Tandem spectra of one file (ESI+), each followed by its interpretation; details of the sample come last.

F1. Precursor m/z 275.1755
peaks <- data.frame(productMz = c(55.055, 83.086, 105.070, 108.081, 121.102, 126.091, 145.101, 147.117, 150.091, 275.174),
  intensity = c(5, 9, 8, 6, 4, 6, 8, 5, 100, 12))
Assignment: C16H23N2O2+; most likely C16H22N2O2 as [M+H]+. No structure assigned. Confidence 0.71. RT 219 s.
Assigned peaks: 55.055 = C4H7+; 83.086 = C6H11+; 105.070 = C8H9+; 108.081 = C7H10N+; 126.091 = C7H12NO+; 145.101 = C11H13+; 147.117 = C11H15+; 150.091 = C9H12NO+; 275.174 = precursor

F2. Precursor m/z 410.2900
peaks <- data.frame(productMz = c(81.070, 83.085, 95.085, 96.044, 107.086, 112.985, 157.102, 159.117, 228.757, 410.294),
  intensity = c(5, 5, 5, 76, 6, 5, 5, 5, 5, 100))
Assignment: Formula candidates: C23H40NO5+, score 0.85. Under C23H40NO5+: assigned ions: 159.117 C12H15+, 157.102 C12H13+, 107.086 C8H11+, 96.044 C5H6NO+, 95.085 C7H11+, 83.085 C6H11+, 81.070 C6H9+. RT 264 s.

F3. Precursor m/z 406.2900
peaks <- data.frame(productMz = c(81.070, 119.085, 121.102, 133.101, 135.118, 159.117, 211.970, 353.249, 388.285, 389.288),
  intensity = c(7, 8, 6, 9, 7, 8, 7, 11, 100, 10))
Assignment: Small ions: 159.117 C12H15+, 133.101 C10H13+, 119.085 C9H11+, 81.070 C6H9+. RT 231 s.

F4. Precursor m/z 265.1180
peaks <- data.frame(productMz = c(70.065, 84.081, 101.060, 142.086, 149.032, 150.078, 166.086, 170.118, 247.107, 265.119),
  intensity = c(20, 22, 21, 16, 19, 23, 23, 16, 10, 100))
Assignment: Composition C13H17N2O4+; not identified further. Confidence 0.99. RT 29 s.
Assigned peaks: 70.065 = C4H8N+; 84.081 = C5H10N+; 101.060 = C5H9O2+; 142.086 = C7H12NO2+; 166.086 = C9H12NO2+; 247.107 = C13H15N2O3+; 265.119 = precursor

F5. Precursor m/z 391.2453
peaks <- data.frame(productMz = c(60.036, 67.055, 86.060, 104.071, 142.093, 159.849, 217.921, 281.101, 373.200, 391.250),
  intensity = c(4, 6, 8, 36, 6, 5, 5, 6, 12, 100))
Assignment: Small ions: 104.071 C4H10NO2+, 86.060 C4H8NO+, 67.055 C5H7+. RT 220 s.

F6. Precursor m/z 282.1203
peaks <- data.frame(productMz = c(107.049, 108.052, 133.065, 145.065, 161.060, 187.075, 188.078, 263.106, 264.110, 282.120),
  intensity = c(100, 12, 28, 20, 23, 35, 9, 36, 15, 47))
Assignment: C18H17O3+; most likely C18H16O3 as [M+H]+. No structure assigned. What was isolated is the M+1 isotope of that ion. Confidence 0.74. RT 196 s.

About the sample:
Source: Rattus
Acquired on: Q Exactive
Preparation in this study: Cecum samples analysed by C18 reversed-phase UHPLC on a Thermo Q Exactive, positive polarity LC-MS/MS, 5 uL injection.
Material: cecum
Method: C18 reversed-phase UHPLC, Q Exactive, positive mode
Project: SEED - Rat Cecum
